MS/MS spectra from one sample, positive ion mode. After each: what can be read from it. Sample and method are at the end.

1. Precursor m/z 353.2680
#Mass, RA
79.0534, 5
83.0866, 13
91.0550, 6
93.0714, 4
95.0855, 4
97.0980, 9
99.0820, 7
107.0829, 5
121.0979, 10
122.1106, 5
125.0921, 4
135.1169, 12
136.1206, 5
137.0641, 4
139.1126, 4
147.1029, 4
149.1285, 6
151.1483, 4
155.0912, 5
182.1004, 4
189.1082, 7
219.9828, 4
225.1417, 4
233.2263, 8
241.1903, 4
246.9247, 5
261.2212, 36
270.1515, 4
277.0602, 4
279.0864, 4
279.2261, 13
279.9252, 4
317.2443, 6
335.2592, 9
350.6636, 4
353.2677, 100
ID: The ion is C21H37O4+. It comes off at 430 s.

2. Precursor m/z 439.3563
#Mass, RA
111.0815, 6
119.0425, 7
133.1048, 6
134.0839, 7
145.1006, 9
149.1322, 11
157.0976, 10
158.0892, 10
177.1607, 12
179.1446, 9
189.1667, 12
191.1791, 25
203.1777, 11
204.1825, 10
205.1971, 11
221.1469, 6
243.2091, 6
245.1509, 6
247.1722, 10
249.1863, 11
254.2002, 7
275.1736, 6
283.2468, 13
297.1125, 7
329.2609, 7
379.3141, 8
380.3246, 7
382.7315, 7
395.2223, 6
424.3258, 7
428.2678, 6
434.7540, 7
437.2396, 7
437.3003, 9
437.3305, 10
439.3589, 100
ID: Fragments with one fitting formula: 149.1322 C11H17+, 145.1006 C11H13+. It comes off at 429 s.

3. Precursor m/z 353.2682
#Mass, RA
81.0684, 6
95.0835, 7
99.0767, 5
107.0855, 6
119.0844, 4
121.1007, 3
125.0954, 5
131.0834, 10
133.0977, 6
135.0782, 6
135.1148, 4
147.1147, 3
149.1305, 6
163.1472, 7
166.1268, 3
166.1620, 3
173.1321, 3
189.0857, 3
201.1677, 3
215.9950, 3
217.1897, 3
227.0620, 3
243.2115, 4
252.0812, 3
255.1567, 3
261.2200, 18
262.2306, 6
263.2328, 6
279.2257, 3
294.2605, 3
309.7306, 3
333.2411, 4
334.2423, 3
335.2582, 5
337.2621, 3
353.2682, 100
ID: A weak lead: MG 18:3, C21H36O4, [M+H]+. It comes off at 431 s.

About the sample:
Organism or sample type: Mus musculus
Mass spectrometer: maXis
Material: feces
Treatment: control with PIC
Title: CalTech murine model autism study
